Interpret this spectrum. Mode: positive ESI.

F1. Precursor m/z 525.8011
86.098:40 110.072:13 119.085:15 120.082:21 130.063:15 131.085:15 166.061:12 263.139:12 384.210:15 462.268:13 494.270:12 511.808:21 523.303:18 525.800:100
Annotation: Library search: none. No confident formula. By mass alone: 131.085 C10H11+. Retention 252 s.

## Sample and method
Source: Mus musculus
Acquired on: maXis
Preparation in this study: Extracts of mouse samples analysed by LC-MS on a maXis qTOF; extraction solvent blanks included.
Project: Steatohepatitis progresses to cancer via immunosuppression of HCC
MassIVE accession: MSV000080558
